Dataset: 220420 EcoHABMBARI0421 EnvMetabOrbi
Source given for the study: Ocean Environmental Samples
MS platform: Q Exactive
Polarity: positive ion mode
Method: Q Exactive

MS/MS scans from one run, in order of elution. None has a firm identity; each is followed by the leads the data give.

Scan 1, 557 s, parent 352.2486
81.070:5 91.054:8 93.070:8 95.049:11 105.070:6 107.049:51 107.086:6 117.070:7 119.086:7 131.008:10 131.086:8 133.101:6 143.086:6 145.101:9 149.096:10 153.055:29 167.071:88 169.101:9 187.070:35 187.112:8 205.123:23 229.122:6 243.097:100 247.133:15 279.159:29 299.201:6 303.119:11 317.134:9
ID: Likely formula C20H30O4 ([M+NH4]+, ion C20H34NO4+).
Peaks:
- m/z 81.070 C6H9+
- m/z 91.054 C7H7+
- m/z 93.070 C7H9+
- m/z 95.049 C6H7O+
- m/z 105.070 C8H9+
- m/z 107.049 C7H7O+
- m/z 107.086 C8H11+
- m/z 117.070 C9H9+
- m/z 119.086 C9H11+
- m/z 131.086 C10H11+
- m/z 133.101 C10H13+
- m/z 143.086 C11H11+
- m/z 145.101 C11H13+
- m/z 149.096 C10H13O+
- m/z 153.055 C8H9O3+
- m/z 167.071 C9H11O3+
- m/z 169.101 C13H13+
- m/z 187.112 C13H15O+
- m/z 205.123 C13H17O2+
- m/z 279.159 C16H23O4+ (C4H11N lost)
- m/z 299.201 C20H27O2+ (2 H2O + NH3 lost)

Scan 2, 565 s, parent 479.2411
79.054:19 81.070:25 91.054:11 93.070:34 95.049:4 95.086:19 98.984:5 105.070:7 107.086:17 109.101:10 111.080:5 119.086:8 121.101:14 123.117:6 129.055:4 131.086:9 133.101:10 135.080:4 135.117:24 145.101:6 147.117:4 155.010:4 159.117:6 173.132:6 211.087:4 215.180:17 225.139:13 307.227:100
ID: Probably LPG 16:3, C22H39O9P, as [M+H]+.
Peaks:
- m/z 79.054 C6H7+
- m/z 81.070 C6H9+
- m/z 91.054 C7H7+
- m/z 93.070 C7H9+
- m/z 95.049 C6H7O+
- m/z 95.086 C7H11+
- m/z 98.984 H4O4P+
- m/z 105.070 C8H9+
- m/z 107.086 C8H11+
- m/z 109.101 C8H13+
- m/z 111.080 C7H11O+
- m/z 119.086 C9H11+
- m/z 121.101 C9H13+
- m/z 123.117 C9H15+
- m/z 131.086 C10H11+
- m/z 133.101 C10H13+
- m/z 135.080 C9H11O+
- m/z 135.117 C10H15+
- m/z 145.101 C11H13+
- m/z 147.117 C11H15+
- m/z 155.010 C3H8O5P+
- m/z 159.117 C12H15+
- m/z 173.132 C13H17+
- m/z 215.180 C16H23+
- m/z 307.227 C19H31O3+

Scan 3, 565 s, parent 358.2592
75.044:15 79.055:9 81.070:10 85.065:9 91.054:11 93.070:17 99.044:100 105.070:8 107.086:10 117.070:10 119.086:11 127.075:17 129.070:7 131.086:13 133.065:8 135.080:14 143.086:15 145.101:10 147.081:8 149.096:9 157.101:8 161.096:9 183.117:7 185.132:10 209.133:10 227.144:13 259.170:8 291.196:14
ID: Best ion formula, uncertain: C19H36NO5+.
Peaks:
- m/z 75.044 C3H7O2+
- m/z 79.055 C6H7+
- m/z 81.070 C6H9+
- m/z 85.065 C5H9O+
- m/z 91.054 C7H7+
- m/z 93.070 C7H9+
- m/z 99.044 C5H7O2+
- m/z 105.070 C8H9+
- m/z 107.086 C8H11+
- m/z 117.070 C9H9+
- m/z 119.086 C9H11+
- m/z 127.075 C7H11O2+
- m/z 129.070 C10H9+
- m/z 131.086 C10H11+
- m/z 133.065 C9H9O+
- m/z 135.080 C9H11O+
- m/z 143.086 C11H11+
- m/z 145.101 C11H13+
- m/z 147.081 C10H11O+
- m/z 149.096 C10H13O+
- m/z 157.101 C12H13+
- m/z 161.096 C11H13O+
- m/z 183.117 C14H15+
- m/z 185.132 C14H17+
- m/z 227.144 C16H19O+
- m/z 259.170 C17H23O2+ (C2H13NO3 lost)
- m/z 291.196 C18H27O3+ (CH9NO2 lost)

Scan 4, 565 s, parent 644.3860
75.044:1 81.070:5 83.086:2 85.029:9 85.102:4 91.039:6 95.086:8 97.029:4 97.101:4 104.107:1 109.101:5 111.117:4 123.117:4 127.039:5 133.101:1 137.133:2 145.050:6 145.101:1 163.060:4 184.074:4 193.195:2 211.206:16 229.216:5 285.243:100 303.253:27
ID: Best ion formula, uncertain: C29H58NO14+.
Peaks:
- m/z 81.070 C6H9+
- m/z 85.029 C4H5O2+
- m/z 85.102 C6H13+
- m/z 91.039 C3H7O3+
- m/z 95.086 C7H11+
- m/z 109.101 C8H13+
- m/z 127.039 C6H7O3+
- m/z 145.050 C6H9O4+
- m/z 163.060 C6H11O5+
- m/z 211.206 C14H27O+
- m/z 229.216 C14H29O2+
- m/z 285.243 C17H33O3+
- m/z 303.253 C17H35O4+

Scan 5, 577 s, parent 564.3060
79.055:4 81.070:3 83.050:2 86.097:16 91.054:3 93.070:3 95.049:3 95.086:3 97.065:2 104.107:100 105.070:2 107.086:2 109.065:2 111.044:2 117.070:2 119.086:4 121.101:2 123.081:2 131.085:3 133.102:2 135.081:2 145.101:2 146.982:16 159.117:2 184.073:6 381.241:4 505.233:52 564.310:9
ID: Probably LPC 20:5, C28H48NO7P, as [M+Na]+.
Peaks:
- m/z 86.097 C5H12N+
- m/z 104.107 C5H14NO+
- m/z 119.086 C9H11+
- m/z 146.982 C2H5NaO4P+
- m/z 505.233 C25H39NaO7P+ (C3H9N lost)
- m/z 564.310 precursor

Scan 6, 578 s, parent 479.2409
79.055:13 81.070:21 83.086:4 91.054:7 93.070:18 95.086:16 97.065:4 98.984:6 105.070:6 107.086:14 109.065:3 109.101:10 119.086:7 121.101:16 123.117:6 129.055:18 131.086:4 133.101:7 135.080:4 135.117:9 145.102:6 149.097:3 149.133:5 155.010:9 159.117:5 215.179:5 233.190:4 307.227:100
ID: Probably LPG 16:3, C22H39O9P, as [M+H]+.
Peaks:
- m/z 79.055 C6H7+
- m/z 81.070 C6H9+
- m/z 83.086 C6H11+
- m/z 91.054 C7H7+
- m/z 93.070 C7H9+
- m/z 95.086 C7H11+
- m/z 98.984 H4O4P+
- m/z 105.070 C8H9+
- m/z 107.086 C8H11+
- m/z 109.101 C8H13+
- m/z 119.086 C9H11+
- m/z 121.101 C9H13+
- m/z 123.117 C9H15+
- m/z 129.055 C6H9O3+
- m/z 133.101 C10H13+
- m/z 135.080 C9H11O+
- m/z 135.117 C10H15+
- m/z 145.102 C11H13+
- m/z 149.133 C11H17+
- m/z 155.010 C3H8O5P+
- m/z 159.117 C12H15+
- m/z 215.179 C16H23+
- m/z 307.227 C19H31O3+

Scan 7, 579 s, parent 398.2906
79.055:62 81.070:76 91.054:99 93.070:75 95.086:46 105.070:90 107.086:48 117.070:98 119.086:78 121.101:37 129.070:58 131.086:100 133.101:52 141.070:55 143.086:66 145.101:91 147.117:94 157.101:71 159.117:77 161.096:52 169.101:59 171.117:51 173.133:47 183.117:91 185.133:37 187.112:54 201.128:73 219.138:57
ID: Likely formula C22H36O5 ([M+NH4]+, ion C22H40NO5+).
Peaks:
- m/z 79.055 C6H7+
- m/z 81.070 C6H9+
- m/z 91.054 C7H7+
- m/z 93.070 C7H9+
- m/z 95.086 C7H11+
- m/z 105.070 C8H9+
- m/z 107.086 C8H11+
- m/z 117.070 C9H9+
- m/z 119.086 C9H11+
- m/z 121.101 C9H13+
- m/z 129.070 C10H9+
- m/z 131.086 C10H11+
- m/z 133.101 C10H13+
- m/z 141.070 C11H9+
- m/z 143.086 C11H11+
- m/z 145.101 C11H13+
- m/z 147.117 C11H15+
- m/z 157.101 C12H13+
- m/z 159.117 C12H15+
- m/z 161.096 C11H13O+
- m/z 169.101 C13H13+
- m/z 171.117 C13H15+
- m/z 173.133 C13H17+
- m/z 183.117 C14H15+
- m/z 185.133 C14H17+
- m/z 187.112 C13H15O+
- m/z 201.128 C14H17O+

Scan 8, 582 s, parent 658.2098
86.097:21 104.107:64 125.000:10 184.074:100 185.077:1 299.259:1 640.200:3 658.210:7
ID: Fragments with one fitting formula: 104.107 C5H14NO+, 86.097 C5H12N+. Often a marker: 104.107 (choline); isomers are possible.

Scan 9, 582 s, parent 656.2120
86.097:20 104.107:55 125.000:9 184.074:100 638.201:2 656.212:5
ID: Fragments with one fitting formula: 104.107 C5H14NO+, 86.097 C5H12N+. Often a marker: 104.107 (choline); isomers are possible. Tentative formulas, best first: C29H39NO14P+ (score 0.31, explains 100%).

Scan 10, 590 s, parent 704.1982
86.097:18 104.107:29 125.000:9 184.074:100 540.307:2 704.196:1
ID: Fragments with one fitting formula: 104.107 C5H14NO+, 86.097 C5H12N+. Often a marker: 104.107 (choline); isomers are possible.

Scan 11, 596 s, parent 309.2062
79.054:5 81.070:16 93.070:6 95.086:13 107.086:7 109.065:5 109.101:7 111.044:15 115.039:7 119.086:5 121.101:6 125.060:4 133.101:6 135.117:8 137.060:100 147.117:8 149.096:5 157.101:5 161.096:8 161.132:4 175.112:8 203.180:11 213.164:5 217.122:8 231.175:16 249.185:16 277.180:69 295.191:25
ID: Likely formula C18H28O4 ([M+H]+, ion C18H29O4+).
Peaks:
- m/z 79.054 C6H7+
- m/z 81.070 C6H9+
- m/z 93.070 C7H9+
- m/z 95.086 C7H11+
- m/z 107.086 C8H11+
- m/z 109.065 C7H9O+
- m/z 109.101 C8H13+
- m/z 111.044 C6H7O2+
- m/z 115.039 C5H7O3+
- m/z 119.086 C9H11+
- m/z 121.101 C9H13+
- m/z 125.060 C7H9O2+
- m/z 133.101 C10H13+
- m/z 135.117 C10H15+
- m/z 137.060 C8H9O2+
- m/z 147.117 C11H15+
- m/z 149.096 C10H13O+
- m/z 157.101 C12H13+
- m/z 161.096 C11H13O+
- m/z 161.132 C12H17+
- m/z 175.112 C12H15O+
- m/z 203.180 C15H23+
- m/z 213.164 C16H21+ (C2H8O4 lost)
- m/z 231.175 C16H23O+ (C2H6O3 lost)
- m/z 249.185 C16H25O2+ (C2H4O2 lost)
- m/z 277.180 C17H25O3+ (CH4O lost)
- m/z 295.191 C17H27O4+ (CH2 lost)

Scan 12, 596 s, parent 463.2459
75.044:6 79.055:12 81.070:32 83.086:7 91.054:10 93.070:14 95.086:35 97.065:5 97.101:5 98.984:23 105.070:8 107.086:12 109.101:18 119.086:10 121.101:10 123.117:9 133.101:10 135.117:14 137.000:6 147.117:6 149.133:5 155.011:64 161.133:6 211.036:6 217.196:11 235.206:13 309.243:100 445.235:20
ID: Best ion formula, uncertain: C22H40O8P+.
Peaks:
- m/z 75.044 C3H7O2+
- m/z 79.055 C6H7+
- m/z 81.070 C6H9+
- m/z 83.086 C6H11+
- m/z 91.054 C7H7+
- m/z 93.070 C7H9+
- m/z 95.086 C7H11+
- m/z 97.065 C6H9O+
- m/z 97.101 C7H13+
- m/z 98.984 H4O4P+
- m/z 105.070 C8H9+
- m/z 107.086 C8H11+
- m/z 109.101 C8H13+
- m/z 119.086 C9H11+
- m/z 121.101 C9H13+
- m/z 123.117 C9H15+
- m/z 133.101 C10H13+
- m/z 135.117 C10H15+
- m/z 137.000 C3H6O4P+
- m/z 147.117 C11H15+
- m/z 149.133 C11H17+
- m/z 155.011 C3H8O5P+
- m/z 161.133 C12H17+
- m/z 211.036 C6H12O6P+
- m/z 217.196 C16H25+
- m/z 235.206 C16H27O+
- m/z 309.243 C19H33O3+
- m/z 445.235 C22H38O7P+ (H2O lost)

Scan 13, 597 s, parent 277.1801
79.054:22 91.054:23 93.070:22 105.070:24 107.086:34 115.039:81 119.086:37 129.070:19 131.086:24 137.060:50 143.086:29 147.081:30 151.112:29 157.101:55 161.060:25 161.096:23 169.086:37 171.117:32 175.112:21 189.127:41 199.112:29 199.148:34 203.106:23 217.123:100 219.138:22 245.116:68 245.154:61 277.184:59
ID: Mass differences fit CH4O to 245.154. Fragments with one fitting formula: 171.117 C13H15+, 169.086 C9H13O3+, 157.101 C12H13+, 151.112 C10H15O+, 143.086 C11H11+, 137.060 C8H9O2+, 131.086 C10H11+, 129.070 C10H9+, 119.086 C9H11+, 115.039 C5H7O3+, 107.086 C8H11+, 105.070 C8H9+, 93.070 C7H9+, 91.054 C7H7+, 79.054 C6H7+. Often a marker: 91.054 (benzyl or tropylium); isomers are possible.

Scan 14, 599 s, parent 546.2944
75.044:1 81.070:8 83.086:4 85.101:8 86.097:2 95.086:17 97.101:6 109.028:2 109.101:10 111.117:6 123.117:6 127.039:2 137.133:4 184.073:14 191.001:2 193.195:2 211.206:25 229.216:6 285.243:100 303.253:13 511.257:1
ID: Tentatively the lipid SQMG 14:0 (C23H44O11S, [M+NH4]+).
Peaks:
- m/z 81.070 C6H9+
- m/z 85.101 C6H13+
- m/z 95.086 C7H11+
- m/z 97.101 C7H13+
- m/z 109.101 C8H13+
- m/z 111.117 C8H15+
- m/z 123.117 C9H15+
- m/z 137.133 C10H17+
- m/z 184.073 C9H12O4+•
- m/z 211.206 C14H27O+
- m/z 229.216 C14H29O2+
- m/z 285.243 C17H33O3+
- m/z 303.253 C17H35O4+

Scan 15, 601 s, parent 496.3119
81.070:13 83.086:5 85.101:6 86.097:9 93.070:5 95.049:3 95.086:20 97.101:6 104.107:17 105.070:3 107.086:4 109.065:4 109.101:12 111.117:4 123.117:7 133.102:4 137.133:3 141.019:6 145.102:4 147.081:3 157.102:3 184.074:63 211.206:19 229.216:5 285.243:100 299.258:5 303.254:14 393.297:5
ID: Fragments with one fitting formula: 141.019 C6H5O4+, 123.117 C9H15+, 109.101 C8H13+, 104.107 C5H14NO+, 97.101 C7H13+, 95.086 C7H11+, 86.097 C5H12N+, 85.101 C6H13+, 83.086 C6H11+, 81.070 C6H9+. Often a marker: 104.107 (choline); isomers are possible.

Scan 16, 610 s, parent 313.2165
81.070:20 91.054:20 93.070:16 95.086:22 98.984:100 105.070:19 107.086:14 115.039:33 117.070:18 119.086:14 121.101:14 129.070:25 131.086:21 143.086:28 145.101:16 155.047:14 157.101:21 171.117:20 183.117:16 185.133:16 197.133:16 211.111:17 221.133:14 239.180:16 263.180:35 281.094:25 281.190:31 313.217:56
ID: The ion is C21H29O2+.
Peaks:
- m/z 81.070 C6H9+
- m/z 91.054 C7H7+
- m/z 93.070 C7H9+
- m/z 95.086 C7H11+
- m/z 105.070 C8H9+
- m/z 107.086 C8H11+
- m/z 117.070 C9H9+
- m/z 119.086 C9H11+
- m/z 121.101 C9H13+
- m/z 129.070 C10H9+
- m/z 131.086 C10H11+
- m/z 143.086 C11H11+
- m/z 145.101 C11H13+
- m/z 157.101 C12H13+
- m/z 171.117 C13H15+
- m/z 183.117 C14H15+
- m/z 185.133 C14H17+
- m/z 197.133 C15H17+
- m/z 211.111 C15H15O+
- m/z 239.180 C18H23+ (C3H6O2 lost)
- m/z 263.180 C20H23+ (CH6O2 lost)
- m/z 281.190 C20H25O+ (CH4O lost)
- m/z 313.217 precursor

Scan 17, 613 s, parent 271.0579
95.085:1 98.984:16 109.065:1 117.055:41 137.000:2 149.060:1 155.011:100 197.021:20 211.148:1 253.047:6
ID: Tentative formulas, best first: C8H16O8P+ (score 0.66, explains 94%); C13H12NaO5+ (score 0.29, explains 97%). If C8H16O8P+: fragments: 253.047 C8H14O7P+, 197.021 C5H10O6P+, 155.011 C3H8O5P+, 117.055 C5H9O3+, 98.984 H4O4P+.

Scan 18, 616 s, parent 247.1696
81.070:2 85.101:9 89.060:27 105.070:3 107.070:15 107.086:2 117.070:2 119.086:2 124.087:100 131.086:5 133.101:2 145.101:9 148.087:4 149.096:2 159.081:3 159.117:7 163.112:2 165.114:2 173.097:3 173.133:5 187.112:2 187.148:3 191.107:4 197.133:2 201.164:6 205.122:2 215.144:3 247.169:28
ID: The ion is C16H23O2+.

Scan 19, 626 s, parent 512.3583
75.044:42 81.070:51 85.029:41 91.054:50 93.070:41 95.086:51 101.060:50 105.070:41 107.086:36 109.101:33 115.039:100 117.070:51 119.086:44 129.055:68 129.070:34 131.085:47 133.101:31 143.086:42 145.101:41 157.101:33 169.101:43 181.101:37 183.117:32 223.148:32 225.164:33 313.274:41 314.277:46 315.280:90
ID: Fragments with one fitting formula: 169.101 C13H13+, 157.101 C12H13+, 145.101 C11H13+, 143.086 C11H11+, 133.101 C10H13+, 131.085 C10H11+, 129.070 C10H9+, 129.055 C6H9O3+, 119.086 C9H11+, 117.070 C9H9+, 115.039 C5H7O3+, 109.101 C8H13+, 107.086 C8H11+, 105.070 C8H9+, 101.060 C5H9O2+, 95.086 C7H11+, 93.070 C7H9+, 91.054 C7H7+, 85.029 C4H5O2+, 81.070 C6H9+, 75.044 C3H7O2+. Often a marker: 91.054 (benzyl or tropylium); isomers are possible.
